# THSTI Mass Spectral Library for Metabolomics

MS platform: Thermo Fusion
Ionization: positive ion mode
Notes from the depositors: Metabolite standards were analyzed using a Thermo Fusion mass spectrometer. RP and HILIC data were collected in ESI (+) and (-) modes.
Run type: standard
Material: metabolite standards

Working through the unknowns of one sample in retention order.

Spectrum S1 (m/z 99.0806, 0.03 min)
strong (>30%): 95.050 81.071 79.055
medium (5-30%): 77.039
Likely formula C6H10O ([M+H]+, ion C6H11O+).

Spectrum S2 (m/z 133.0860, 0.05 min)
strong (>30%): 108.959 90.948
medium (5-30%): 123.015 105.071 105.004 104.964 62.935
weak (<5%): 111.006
Likely formula C6H12O3 ([M+H]+, ion C6H13O3+). Some main peaks are unassigned, so the spectrum may be mixed.

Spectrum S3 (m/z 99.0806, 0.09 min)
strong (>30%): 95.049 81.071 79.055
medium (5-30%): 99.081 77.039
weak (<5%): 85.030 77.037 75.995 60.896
Likely formula C6H10O ([M+H]+, ion C6H11O+).

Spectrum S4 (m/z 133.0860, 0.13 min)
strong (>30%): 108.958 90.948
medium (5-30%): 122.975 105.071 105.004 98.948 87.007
Likely formula C6H12O3 ([M+H]+, ion C6H13O3+). Some main peaks are unassigned, so the spectrum may be mixed.

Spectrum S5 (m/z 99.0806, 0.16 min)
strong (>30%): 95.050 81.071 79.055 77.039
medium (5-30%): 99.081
Likely formula C6H10O ([M+H]+, ion C6H11O+).

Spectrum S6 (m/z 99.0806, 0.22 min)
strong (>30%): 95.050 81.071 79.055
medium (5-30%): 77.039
Likely formula C6H10O ([M+H]+, ion C6H11O+).

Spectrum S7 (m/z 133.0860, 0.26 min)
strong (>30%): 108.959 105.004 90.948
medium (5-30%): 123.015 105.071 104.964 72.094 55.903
Likely formula C6H12O3 ([M+H]+, ion C6H13O3+). Some main peaks are unassigned, so the spectrum may be mixed.

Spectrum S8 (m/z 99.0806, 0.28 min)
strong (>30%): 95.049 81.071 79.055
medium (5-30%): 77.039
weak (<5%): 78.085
Likely formula C6H10O ([M+H]+, ion C6H11O+).

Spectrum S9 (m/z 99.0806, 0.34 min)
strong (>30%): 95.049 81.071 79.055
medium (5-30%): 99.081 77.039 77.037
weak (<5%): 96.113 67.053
Likely formula C6H10O ([M+H]+, ion C6H11O+).

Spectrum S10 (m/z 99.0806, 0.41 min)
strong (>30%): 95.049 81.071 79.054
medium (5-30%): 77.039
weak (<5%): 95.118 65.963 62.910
Likely formula C6H10O ([M+H]+, ion C6H11O+).

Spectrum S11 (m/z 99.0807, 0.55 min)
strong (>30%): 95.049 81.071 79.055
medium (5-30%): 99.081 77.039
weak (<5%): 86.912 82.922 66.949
Likely formula C6H10O ([M+H]+, ion C6H11O+).

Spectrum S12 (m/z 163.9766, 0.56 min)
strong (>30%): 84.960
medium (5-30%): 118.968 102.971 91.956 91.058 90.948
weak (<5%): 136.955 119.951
Likely inorganic or metal-containing ion. Confidence 0.80.

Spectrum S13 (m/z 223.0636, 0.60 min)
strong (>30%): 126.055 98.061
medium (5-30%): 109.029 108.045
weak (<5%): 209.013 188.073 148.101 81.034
Not annotated.

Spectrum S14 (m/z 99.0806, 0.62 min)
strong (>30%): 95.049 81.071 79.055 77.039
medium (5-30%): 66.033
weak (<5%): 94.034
Likely formula C6H10O ([M+H]+, ion C6H11O+).

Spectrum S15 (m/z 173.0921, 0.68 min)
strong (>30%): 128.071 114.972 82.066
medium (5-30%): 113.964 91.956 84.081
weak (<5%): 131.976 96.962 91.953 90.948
Likely formula C7H12N2O3 ([M+H]+, ion C7H13N2O3+). Class: Carboxylic acids and derivatives. Confidence 0.77.
Possible structures (probability): 6-carbamoylpiperidine-2-carboxylic acid, NC(=O)C1CCCC(C(=O)O)N1 as [M+H]+ (0.39) | 2,6-diaminopimelic acid, NC(CCCC(N)C(=O)O)C(=O)O as [M+H-H2O]+ (0.09) | none of these (0.52)

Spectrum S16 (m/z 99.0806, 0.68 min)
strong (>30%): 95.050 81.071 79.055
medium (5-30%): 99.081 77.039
Likely formula C6H10O ([M+H]+, ion C6H11O+).

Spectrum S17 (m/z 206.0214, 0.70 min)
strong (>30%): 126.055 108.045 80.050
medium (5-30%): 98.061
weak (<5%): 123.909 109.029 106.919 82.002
Likely formula C6H8NO5P ([M+H]+, ion C6H9NO5P+). Class: Organic phosphoric acids and derivatives. Confidence 0.71.
Possible structures for C6H8NO5P [M+H]+ (probability): (3-amino-4-hydroxyphenyl) dihydrogen phosphate, Nc1cc(OP(=O)(O)O)ccc1O (0.04) | Nc1ccc(O)c(OP(=O)(O)O)c1 (in silico) (0.03) | Nc1ccc(OP(=O)(O)O)c(O)c1 (in silico) (0.03) | none of these (0.90)

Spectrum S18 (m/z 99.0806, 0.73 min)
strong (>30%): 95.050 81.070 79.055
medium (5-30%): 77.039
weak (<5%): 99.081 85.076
Likely formula C6H10O ([M+H]+, ion C6H11O+).

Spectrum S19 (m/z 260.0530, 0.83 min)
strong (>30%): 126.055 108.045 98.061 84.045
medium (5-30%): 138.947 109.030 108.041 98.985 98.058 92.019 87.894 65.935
[M+H]+ of C6H14NO8P, probably Glucosamine 6-phosphate, NC1C(O)OC(COP(=O)(O)O)C(O)C1O. Class: Organooxygen compounds. Confidence 0.87.
Possible structures for C6H14NO8P [M+H]+ (probability): Glucosamine 6-phosphate, NC1C(O)OC(COP(=O)(O)O)C(O)C1O (0.87) | none of these (0.13)

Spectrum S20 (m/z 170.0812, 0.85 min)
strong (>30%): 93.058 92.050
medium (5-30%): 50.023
Likely formula C8H11NO3 ([M+H]+, ion C8H12NO3+). Confidence 0.90.
Possible structures (probability): 2-hydroxy-1-[1-(2-hydroxyethyl)pyrrol-2-yl]ethanone, O=C(CO)c1cccn1CCO as [M+H]+ (0.26) | (1-hydroxy-6-methylpyridin-1-ium-3-yl)methoxymethanol, Cc1ccc(COCO)c[n+]1O as [M]+ (0.11) | [6-(hydroxymethyl)-4-methoxy-2-pyridinyl]methanol, COc1cc(CO)nc(CO)c1 as [M+H]+ (0.04) | [O-][N+]12C=CC(O)C1C(CO)=CC2 as [M+H]+ (in silico) (0.03) | none of these (0.56)

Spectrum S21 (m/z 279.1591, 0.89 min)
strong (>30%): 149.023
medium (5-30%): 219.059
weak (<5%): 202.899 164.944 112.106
Likely formula C16H22O4 ([M+H]+, ion C16H23O4+). Class: Benzene and substituted derivatives. Confidence 0.78.
Possible structures for C16H22O4 [M+H]+ (probability): Diisobutyl phthalate, CC(C)COC(=O)c1ccccc1C(=O)OCC(C)C (0.30) | Dibutyl phthalate, CCCCOC(=O)c1ccccc1C(=O)OCCCC (0.05) | Octyl hydrogen phthalate, CCCCCCCCOC(=O)c1ccccc1C(=O)O (0.04) | none of these (0.61)

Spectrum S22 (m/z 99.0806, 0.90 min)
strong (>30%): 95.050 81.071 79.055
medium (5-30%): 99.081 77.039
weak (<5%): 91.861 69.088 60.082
Likely formula C6H10O ([M+H]+, ion C6H11O+).

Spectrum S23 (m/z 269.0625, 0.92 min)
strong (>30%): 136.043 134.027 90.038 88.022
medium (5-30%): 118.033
[M+H]+ of C8H16N2O4S2, probably Homocystine, NC(CCSSCCC(N)C(=O)O)C(=O)O. Confidence 0.84.
Possible structures for C8H16N2O4S2 [M+H]+ (probability): Homocystine, NC(CCSSCCC(N)C(=O)O)C(=O)O (0.84) | none of these (0.16)

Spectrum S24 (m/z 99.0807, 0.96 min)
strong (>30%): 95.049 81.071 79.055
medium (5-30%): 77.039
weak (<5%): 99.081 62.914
Likely formula C6H10O ([M+H]+, ion C6H11O+).

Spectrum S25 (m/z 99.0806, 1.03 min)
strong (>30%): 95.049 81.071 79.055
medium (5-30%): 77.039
Likely formula C6H10O ([M+H]+, ion C6H11O+).
